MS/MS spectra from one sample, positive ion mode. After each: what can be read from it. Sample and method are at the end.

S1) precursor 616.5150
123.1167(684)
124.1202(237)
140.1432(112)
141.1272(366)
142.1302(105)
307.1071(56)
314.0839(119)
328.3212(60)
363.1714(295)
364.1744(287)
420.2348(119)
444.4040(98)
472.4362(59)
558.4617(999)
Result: Best ion formula, uncertain: C36H66N5O3+. This ion alone may not settle the call. Observed at 2566 s.
Assigned peaks: 123.1167 C9H15+ | 140.1432 C9H18N+ | 141.1272 C9H17O+ | 328.3212 C20H42NO2+ | 444.4040 C27H50N5+ (C9H16O3 lost) | 472.4362 C29H54N5+ (C7H12O3 lost) | 558.4617 C34H60N3O3+ (C2H6N2 lost)

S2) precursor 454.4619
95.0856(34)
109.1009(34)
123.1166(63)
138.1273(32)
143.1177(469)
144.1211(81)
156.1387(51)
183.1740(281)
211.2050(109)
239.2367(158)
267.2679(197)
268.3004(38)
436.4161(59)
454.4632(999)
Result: Best ion formula, uncertain: C29H60NO2+. This ion alone may not settle the call. Observed at 2475 s.
Assigned peaks: 95.0856 C7H11+ | 109.1009 C8H13+ | 123.1166 C9H15+ | 156.1387 C9H18NO+ | 183.1740 C12H23O+ | 211.2050 C14H27O+ | 239.2367 C16H31O+ | 267.2679 C18H35O+ (C11H25NO lost) | 268.3004 C18H38N+ (C11H22O2 lost) | 454.4632 precursor

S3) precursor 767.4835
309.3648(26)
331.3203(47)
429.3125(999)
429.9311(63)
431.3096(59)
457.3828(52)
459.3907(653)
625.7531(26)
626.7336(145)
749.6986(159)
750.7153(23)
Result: Ion C40H73NaO10P+, likely [M+Na]+ of C40H73O10P; structure open. Likely class: Glycerophospholipids. A better scan would help confirm this. Observed at 2516 s.
Assigned peaks: 331.3203 C20H43O3+ | 457.3828 C27H54O3P+

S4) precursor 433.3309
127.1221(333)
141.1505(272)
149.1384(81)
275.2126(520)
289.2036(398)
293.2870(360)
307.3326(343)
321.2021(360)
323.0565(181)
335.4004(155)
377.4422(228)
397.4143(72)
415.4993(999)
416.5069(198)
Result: Best ion formula, uncertain: C27H45O4+. Some main peaks are unassigned, so the spectrum may be mixed. Observed at 2574 s.

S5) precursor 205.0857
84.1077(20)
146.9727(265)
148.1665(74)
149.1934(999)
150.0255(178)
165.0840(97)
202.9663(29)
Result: The ion is C12H13O3+. A better scan would help confirm this. Some main peaks are unassigned, so the spectrum may be mixed. Observed at 2561 s.

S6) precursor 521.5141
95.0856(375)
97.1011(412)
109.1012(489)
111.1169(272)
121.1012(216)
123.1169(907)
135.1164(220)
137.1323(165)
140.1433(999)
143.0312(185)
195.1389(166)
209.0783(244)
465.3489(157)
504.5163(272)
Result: Small ions: 140.1433 C9H18N+, 137.1323 C10H17+, 135.1164 C10H15+, 123.1169 C9H15+, 121.1012 C9H13+, 111.1169 C8H15+, 109.1012 C8H13+, 97.1011 C7H13+, 95.0856 C7H11+. Observed at 2455 s.

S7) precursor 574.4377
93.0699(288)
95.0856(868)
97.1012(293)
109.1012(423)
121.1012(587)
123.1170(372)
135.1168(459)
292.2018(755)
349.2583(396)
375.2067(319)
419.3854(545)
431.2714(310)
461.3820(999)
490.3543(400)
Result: Small ions: 135.1168 C10H15+, 123.1170 C9H15+, 121.1012 C9H13+, 109.1012 C8H13+, 97.1012 C7H13+, 95.0856 C7H11+, 93.0699 C7H9+. Observed at 2534 s.

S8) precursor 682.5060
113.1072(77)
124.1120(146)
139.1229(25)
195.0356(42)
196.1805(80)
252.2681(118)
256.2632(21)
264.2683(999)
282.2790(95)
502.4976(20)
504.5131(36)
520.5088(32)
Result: Small ions: 124.1120 C8H14N+, 113.1072 C6H13N2+. Observed at 2543 s.

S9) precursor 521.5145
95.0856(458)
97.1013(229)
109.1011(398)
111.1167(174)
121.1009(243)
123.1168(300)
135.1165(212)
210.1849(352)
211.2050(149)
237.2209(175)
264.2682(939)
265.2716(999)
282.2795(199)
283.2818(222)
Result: Small ions: 135.1165 C10H15+, 123.1168 C9H15+, 121.1009 C9H13+, 111.1167 C8H15+, 109.1011 C8H13+, 97.1013 C7H13+, 95.0856 C7H11+. Observed at 2545 s.

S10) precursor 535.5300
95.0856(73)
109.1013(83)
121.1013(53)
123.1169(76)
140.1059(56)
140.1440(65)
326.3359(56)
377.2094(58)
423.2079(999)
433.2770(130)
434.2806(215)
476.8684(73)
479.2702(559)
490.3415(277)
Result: Small ions: 140.1440 C9H18N+, 123.1169 C9H15+, 121.1013 C9H13+, 109.1013 C8H13+, 95.0856 C7H11+. Observed at 2542 s.

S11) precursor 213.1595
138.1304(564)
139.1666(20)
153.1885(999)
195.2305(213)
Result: The ion is C11H21N2O2+. A better scan would help confirm this. Some main peaks are unassigned, so the spectrum may be mixed. Observed at 2577 s.

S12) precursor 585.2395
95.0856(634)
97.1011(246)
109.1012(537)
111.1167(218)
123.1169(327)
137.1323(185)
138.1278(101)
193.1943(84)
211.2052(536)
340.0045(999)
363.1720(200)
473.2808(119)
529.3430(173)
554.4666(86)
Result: Small ions: 138.1278 C9H16N+, 137.1323 C10H17+, 123.1169 C9H15+, 111.1167 C8H15+, 109.1012 C8H13+, 97.1011 C7H13+, 95.0856 C7H11+. Observed at 2466 s.

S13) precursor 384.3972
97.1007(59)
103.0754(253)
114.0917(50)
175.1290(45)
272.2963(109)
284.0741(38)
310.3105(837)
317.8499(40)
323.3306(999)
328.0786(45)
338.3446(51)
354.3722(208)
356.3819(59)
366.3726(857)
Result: Small ions: 114.0917 C6H12NO+, 97.1007 C7H13+. Observed at 2563 s.

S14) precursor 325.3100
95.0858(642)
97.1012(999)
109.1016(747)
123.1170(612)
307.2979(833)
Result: Probably FA 21:1, C21H40O2, as [M+H]+. Observed at 2502 s.
Assigned peaks: 95.0858 C7H11+ | 97.1012 C7H13+ | 109.1016 C8H13+ | 123.1170 C9H15+ | 307.2979 C21H39O+ (H2O lost)

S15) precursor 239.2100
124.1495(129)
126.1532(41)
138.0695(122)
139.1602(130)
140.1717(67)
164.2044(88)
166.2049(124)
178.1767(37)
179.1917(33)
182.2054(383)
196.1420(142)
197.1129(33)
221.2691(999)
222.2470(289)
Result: The ion is C14H27N2O+. A better scan would help confirm this. Some main peaks are unassigned, so the spectrum may be mixed. Observed at 2465 s.

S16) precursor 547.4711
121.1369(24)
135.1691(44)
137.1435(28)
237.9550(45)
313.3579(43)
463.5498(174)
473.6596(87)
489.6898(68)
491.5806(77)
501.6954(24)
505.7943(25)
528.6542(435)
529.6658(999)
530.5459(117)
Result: The ion is C35H63O4+. A better scan would help confirm this. Some main peaks are unassigned, so the spectrum may be mixed. Observed at 2454 s.

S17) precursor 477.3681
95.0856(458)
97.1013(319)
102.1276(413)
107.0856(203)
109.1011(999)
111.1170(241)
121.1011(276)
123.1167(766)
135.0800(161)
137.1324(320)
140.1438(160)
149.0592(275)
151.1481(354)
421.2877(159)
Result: Tentative formulas, best first: C28H49N2O4+ (93% of fragment height). The first would be C28H48N2O4 as [M+H]+. If C28H49N2O4+: main product ions: 151.1481 C11H19+, 149.0592 C9H9O2+, 140.1438 C9H18N+, 137.1324 C10H17+, 135.0800 C9H11O+, 123.1167 C9H15+, 121.1011 C9H13+, 111.1170 C8H15+, 109.1011 C8H13+, 107.0856 C8H11+, 102.1276 C6H16N+, 97.1013 C7H13+, 95.0856 C7H11+. Observed at 2460 s.

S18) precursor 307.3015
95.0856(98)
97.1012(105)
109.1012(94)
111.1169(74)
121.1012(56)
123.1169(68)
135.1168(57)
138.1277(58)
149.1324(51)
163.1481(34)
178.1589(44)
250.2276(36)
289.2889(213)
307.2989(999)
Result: The ion is C21H39O+. Observed at 2507 s.
Assigned peaks: 95.0856 C7H11+ | 97.1012 C7H13+ | 109.1012 C8H13+ (C13H26O lost) | 111.1169 C8H15+ (C13H24O lost) | 121.1012 C9H13+ (C12H26O lost) | 123.1169 C9H15+ (C12H24O lost) | 135.1168 C10H15+ (C11H24O lost) | 149.1324 C11H17+ (C10H22O lost) | 163.1481 C12H19+ (C9H20O lost) | 289.2889 C21H37+ (H2O lost) | 307.2989 precursor

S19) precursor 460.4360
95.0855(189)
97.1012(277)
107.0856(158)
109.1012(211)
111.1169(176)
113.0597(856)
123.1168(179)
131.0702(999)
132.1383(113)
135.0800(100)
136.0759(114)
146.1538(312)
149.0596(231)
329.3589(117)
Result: Tentative formulas, best first: C27H58NO4+ (90% of fragment height). If C27H58NO4+: peaks explained: 135.0800 C9H11O+, 131.0702 C6H11O3+, 123.1168 C9H15+, 113.0597 C6H9O2+, 111.1169 C8H15+, 109.1012 C8H13+, 107.0856 C8H11+, 97.1012 C7H13+, 95.0855 C7H11+. Observed at 2486 s.

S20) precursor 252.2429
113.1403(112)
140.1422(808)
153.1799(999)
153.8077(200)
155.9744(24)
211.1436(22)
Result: Best ion formula, uncertain: C15H30N3+. A better scan would help confirm this. Some main peaks are unassigned, so the spectrum may be mixed. Observed at 2548 s.

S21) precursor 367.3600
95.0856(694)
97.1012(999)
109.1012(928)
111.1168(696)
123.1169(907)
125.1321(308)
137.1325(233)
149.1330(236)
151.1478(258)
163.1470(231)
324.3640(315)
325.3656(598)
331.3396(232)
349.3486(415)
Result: Precursor loses H2O to 349.3486, 2 H2O to 331.3396. Small ions: 151.1478 C11H19+, 149.1330 C11H17+, 137.1325 C10H17+, 125.1321 C9H17+, 123.1169 C9H15+, 111.1168 C8H15+, 109.1012 C8H13+, 97.1012 C7H13+, 95.0856 C7H11+. Observed at 2484 s.

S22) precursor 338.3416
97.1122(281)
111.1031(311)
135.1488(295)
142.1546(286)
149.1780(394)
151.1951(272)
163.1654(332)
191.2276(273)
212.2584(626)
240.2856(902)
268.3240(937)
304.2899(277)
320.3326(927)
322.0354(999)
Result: Best ion formula, uncertain: C22H44NO+. A better scan would help confirm this. Some main peaks are unassigned, so the spectrum may be mixed. Observed at 2473 s.

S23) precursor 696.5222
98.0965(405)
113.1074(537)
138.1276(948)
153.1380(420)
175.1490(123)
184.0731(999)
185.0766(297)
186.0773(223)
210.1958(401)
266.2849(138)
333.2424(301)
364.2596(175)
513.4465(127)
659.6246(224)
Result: Small ions: 153.1380 C9H17N2+, 138.1276 C9H16N+, 113.1074 C6H13N2+, 98.0965 C6H12N+. Observed at 2539 s.

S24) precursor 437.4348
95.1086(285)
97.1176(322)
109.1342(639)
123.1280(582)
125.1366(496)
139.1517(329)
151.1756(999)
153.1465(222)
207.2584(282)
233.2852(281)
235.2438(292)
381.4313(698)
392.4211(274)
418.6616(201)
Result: The ion is C29H57O2+. A better scan would help confirm this. Some main peaks are unassigned, so the spectrum may be mixed. Observed at 2470 s.

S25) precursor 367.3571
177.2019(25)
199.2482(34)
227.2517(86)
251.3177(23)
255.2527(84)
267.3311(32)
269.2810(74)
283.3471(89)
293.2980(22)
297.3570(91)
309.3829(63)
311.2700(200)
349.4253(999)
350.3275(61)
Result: The ion is C24H47O2+. A better scan would help confirm this. Some main peaks are unassigned, so the spectrum may be mixed. Observed at 2559 s.

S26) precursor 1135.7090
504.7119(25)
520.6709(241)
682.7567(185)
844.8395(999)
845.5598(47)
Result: Best ion formula, uncertain: C57H103N2O20+. A better scan would help confirm this. Some main peaks are unassigned, so the spectrum may be mixed. Observed at 2578 s.

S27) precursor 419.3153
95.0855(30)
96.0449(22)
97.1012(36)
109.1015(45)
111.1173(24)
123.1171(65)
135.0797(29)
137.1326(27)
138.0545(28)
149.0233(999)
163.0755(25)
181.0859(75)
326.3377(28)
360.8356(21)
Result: Ion C26H43O4+, likely [M+H]+ of C26H42O4; structure open. Likely class: Benzene and substituted derivatives. Observed at 2530 s.
Assigned peaks: 109.1015 C8H13+ | 123.1171 C9H15+ | 149.0233 C8H5O3+ | 181.0859 C10H13O3+
Ranked candidates for C26H42O4 [M+H]+: Diisononyl phthalate, CC(C)CCCCCCOC(=O)c1ccccc1C(=O)OCCCCCCC(C)C: 0.07 | Octyl decyl phthalate, CCCCCCCCCCOC(=O)c1ccccc1C(=O)OCCCCCCCC: 0.05 | Dinonyl phthalate, CCCCCCCCCOC(=O)c1ccccc1C(=O)OCCCCCCCCC: 0.05 | 2-O-butan-2-yl 1-O-tetradecyl benzene-1,2-dicarboxylate, CCCCCCCCCCCCCCOC(=O)c1ccccc1C(=O)OC(C)CC: 0.03 | other: 0.80

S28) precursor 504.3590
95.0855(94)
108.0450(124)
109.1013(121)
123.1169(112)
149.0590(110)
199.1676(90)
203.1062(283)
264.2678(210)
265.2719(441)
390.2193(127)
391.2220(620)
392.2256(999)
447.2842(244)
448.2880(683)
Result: Best ion formula, uncertain: C30H51NO3P+. This ion alone may not settle the call. Some main peaks are unassigned, so the spectrum may be mixed. Observed at 2546 s.

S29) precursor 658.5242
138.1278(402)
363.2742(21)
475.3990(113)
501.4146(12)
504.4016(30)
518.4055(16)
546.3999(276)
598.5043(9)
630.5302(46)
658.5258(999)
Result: Likely inorganic or metal-containing ion. A better scan would help confirm this. Observed at 2511 s.

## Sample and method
Species: Homo sapiens
Acquired on: LTQ Orbitrap Velos
Run details: material: primary human airway epithelial cells; treatment: mock infection; time: 12 h; method: lipidomics LC-MS/MS positive mode, HSS T3 column, LTQ Orbitrap Velos
Data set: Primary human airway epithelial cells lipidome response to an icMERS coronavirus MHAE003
